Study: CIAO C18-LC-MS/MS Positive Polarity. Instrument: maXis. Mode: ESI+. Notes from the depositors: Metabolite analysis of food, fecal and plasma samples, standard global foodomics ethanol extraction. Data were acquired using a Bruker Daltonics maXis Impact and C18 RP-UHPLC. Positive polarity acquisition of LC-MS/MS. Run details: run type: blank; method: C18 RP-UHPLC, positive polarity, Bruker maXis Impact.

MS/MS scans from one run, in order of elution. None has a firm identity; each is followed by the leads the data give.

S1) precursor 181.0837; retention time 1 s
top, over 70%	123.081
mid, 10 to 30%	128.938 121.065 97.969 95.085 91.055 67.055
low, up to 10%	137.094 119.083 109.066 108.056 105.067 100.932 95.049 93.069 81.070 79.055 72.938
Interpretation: Small ions: 95.085 C7H11+, 81.070 C6H9+, 67.055 C5H7+.

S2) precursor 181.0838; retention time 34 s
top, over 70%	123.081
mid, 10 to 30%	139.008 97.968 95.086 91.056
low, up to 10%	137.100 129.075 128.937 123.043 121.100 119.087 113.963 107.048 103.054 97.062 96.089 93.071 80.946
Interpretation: Small ions: 103.054 C8H7+, 95.086 C7H11+.

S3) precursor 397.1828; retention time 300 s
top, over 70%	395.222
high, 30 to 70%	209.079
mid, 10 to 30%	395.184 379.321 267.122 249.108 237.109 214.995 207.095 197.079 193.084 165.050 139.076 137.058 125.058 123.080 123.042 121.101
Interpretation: No confident match or formula.

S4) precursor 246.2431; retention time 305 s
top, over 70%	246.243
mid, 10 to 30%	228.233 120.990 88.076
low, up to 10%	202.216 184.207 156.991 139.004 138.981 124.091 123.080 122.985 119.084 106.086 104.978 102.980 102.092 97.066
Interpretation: Best ion formula, uncertain: C14H32NO2+.

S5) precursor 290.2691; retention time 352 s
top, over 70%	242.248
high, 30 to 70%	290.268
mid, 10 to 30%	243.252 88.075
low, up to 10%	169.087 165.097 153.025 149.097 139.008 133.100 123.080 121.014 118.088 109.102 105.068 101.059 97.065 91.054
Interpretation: Tentative formulas, best first: C16H36NO3+, score 0.76. Under C16H36NO3+: fragments: 242.248 C15H32NO+, 109.102 C8H13+, 101.059 C5H9O2+, 97.065 C6H9O+, 91.054 C7H7+, 88.075 C4H10NO+.

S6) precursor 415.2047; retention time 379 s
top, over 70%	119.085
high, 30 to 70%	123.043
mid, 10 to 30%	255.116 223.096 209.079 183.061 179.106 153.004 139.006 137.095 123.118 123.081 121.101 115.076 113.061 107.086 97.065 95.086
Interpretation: Small ions: 123.118 C9H15+, 119.085 C9H11+, 115.076 C6H11O2+, 113.061 C6H9O2+, 107.086 C8H11+, 97.065 C6H9O+, 95.086 C7H11+.

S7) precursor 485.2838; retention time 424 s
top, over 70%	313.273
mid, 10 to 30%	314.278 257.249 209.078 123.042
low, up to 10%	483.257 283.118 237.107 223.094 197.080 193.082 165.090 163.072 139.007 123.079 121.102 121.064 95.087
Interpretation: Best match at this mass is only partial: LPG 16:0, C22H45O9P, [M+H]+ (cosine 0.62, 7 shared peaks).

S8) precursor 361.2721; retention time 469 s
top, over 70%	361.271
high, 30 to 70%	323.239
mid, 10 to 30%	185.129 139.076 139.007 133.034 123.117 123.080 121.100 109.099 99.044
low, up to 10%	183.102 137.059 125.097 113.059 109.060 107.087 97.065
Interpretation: Small ions: 123.117 C9H15+.

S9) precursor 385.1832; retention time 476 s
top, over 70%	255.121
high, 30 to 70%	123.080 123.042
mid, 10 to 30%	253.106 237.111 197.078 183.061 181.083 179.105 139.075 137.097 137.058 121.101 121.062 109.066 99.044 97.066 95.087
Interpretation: Small ions: 99.044 C5H7O2+, 97.066 C6H9O+, 95.087 C7H11+. Tentative formulas, best first: C17H30NaO8+, score 0.16.

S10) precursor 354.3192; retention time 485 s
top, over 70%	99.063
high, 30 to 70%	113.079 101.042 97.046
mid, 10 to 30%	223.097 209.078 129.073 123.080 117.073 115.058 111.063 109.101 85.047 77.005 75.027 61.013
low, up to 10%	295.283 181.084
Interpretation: Small ions: 109.101 C8H13+.

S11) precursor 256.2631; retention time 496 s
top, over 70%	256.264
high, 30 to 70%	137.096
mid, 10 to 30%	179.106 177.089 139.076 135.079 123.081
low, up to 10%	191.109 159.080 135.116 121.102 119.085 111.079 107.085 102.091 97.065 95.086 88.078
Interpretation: Composition C16H34NO+; not identified further.

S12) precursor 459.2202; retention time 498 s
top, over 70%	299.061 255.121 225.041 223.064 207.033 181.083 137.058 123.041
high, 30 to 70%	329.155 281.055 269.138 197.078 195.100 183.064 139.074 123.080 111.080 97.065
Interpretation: Unassigned.

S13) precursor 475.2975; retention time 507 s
top, over 70%	363.173 [C20H28O4P+ loss of C8H16] 307.110 [C16H20O4P+ loss of C12H24] 251.047
mid, 10 to 30%	364.176 308.114 255.124 252.049 123.081 123.042
low, up to 10%	475.301 [precursor] 473.362 209.080 197.078 181.084 137.095 137.057 137.009 111.082
Interpretation: Ion C28H44O4P+, likely [M+H]+ of C28H43O4P; structure open. A better scan would help confirm this. (p = 0.82).
Possible structures for C28H43O4P [M+H]+ (probability): bis(2,4-ditert-butylphenyl) hydrogen phosphate, CC(C)(C)c1ccc(OP(=O)(O)Oc2ccc(C(C)(C)C)cc2C(C)(C)C)c(C(C)(C)C)c1 0.36; bis(2,6-ditert-butylphenyl) hydrogen phosphate, CC(C)(C)c1cccc(C(C)(C)C)c1OP(=O)(O)Oc1c(C(C)(C)C)cccc1C(C)(C)C 0.05; bis(4-tert-butylphenyl) 2-ethylhexyl phosphate, CCCCC(CC)COP(=O)(Oc1ccc(C(C)(C)C)cc1)Oc1ccc(C(C)(C)C)cc1 0.03; CC(C)(C)CC(C)(C)c1ccc(OP(=O)(O)Oc2ccc(C(C)(C)CC(C)(C)C)cc2)cc1 0.03; none of these 0.53

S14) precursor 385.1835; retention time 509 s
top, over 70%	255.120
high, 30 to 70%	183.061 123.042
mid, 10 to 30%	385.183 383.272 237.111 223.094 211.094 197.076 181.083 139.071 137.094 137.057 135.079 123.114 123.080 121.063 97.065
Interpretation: Unknown.

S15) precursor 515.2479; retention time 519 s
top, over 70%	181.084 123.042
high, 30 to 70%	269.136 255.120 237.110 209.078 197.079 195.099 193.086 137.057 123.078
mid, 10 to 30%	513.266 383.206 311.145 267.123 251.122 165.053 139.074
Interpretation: Losses from the precursor: C5H8O4 to 383.206.

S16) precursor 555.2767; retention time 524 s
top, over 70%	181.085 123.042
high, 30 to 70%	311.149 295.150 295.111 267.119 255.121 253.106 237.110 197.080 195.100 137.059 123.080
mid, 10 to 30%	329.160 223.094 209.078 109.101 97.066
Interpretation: Small ions: 109.101 C8H13+, 97.066 C6H9O+. Tentative formulas, best first: C26H44NaO11+, score 0.14.

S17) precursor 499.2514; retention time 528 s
top, over 70%	181.084 123.042
high, 30 to 70%	295.154 [C16H23O5+] 255.121 251.125 [C12H20NaO4+] 237.111 223.092 209.077 197.079 195.099 193.084 179.104 [C9H16NaO2+] 179.067 139.076 [C8H11O2+] 123.079 97.065 [C6H9O+]
mid, 10 to 30%	177.091 137.057
Interpretation: Best ion formula, uncertain: C23H40NaO10+. (p = 0.56)

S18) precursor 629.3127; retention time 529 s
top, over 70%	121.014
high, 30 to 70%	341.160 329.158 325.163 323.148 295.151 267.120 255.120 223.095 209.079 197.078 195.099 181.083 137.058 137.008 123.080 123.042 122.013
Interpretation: Tentative formulas, best first: C29H50NaO13+, score 0.12.

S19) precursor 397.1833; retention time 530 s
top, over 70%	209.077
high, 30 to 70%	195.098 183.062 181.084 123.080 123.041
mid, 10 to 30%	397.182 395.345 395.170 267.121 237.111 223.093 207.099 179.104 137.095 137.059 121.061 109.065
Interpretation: Tentative formulas, best first: C18H30NaO8+, score 0.16.

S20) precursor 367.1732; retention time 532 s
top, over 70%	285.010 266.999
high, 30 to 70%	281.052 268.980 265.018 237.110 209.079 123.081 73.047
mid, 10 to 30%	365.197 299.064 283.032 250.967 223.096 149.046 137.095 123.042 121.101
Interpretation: Unknown.

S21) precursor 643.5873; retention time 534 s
top, over 70%	121.013 [C3H5O5+]
high, 30 to 70%	643.587 [precursor] 391.306 [C21H43O6+] 373.295 [C21H41O5+] 137.008 [C3H5O6+]
mid, 10 to 30%	626.582 392.308 374.298 341.157 329.159 209.080 197.078 195.101 171.015 153.004 123.080 123.042 122.014
Interpretation: Best ion formula, uncertain: C39H79O6+. (p = 0.60)

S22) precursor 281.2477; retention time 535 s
top, over 70%	85.029 [C4H5O2+ loss of C14H28]
high, 30 to 70%	123.080
mid, 10 to 30%	223.096 149.096 [C10H13O+ loss of C8H20O] 137.096 137.060 121.101 119.085 [C9H11+ loss of C9H22O2] 111.081 [C7H11O+ loss of C11H22O] 111.044 [C6H7O2+ loss of C12H26] 109.103 109.064 [C7H9O+ loss of C11H24O] 107.086 [C8H11+ loss of C10H22O2] 97.065 [C6H9O+ loss of C12H24O] 95.085 [C7H11+ loss of C11H22O2] 93.069 [C7H9+ loss of C11H24O2] 81.070 [C6H9+]
low, up to 10%	135.117 [C10H15+ loss of C8H18O2]
Interpretation: Best ion formula, uncertain: C18H33O2+. (p = 0.74).
Possible structures for C18H32O2 [M+H]+ (probability): CCCCCCCCCCCCC1CC(=O)C=C(C)O1 (in silico) 0.13; 5,5-dihexylcyclohexane-1,3-dione, CCCCCCC1(CCCCCC)CC(=O)CC(=O)C1 0.11; none of these 0.76

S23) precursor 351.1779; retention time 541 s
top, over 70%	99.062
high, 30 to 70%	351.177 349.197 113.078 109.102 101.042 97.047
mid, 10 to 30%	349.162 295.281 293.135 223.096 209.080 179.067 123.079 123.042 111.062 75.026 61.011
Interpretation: Best ion formula, uncertain: C17H28NaO6+. The call may need more than this one scan.

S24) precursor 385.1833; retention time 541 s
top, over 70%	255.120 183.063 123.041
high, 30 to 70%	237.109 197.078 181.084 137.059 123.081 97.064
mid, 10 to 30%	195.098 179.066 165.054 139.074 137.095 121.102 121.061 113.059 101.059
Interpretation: Tentative formulas, best first: C17H30NaO8+, score 0.19.

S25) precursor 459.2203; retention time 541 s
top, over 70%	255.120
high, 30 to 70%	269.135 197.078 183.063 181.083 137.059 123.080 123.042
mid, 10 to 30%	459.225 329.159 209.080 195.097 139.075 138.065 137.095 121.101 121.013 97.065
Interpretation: Probably not a sample metabolite as such: magnesium adduct ion, MgC16H38N3O8Cl+. (p = 0.57)
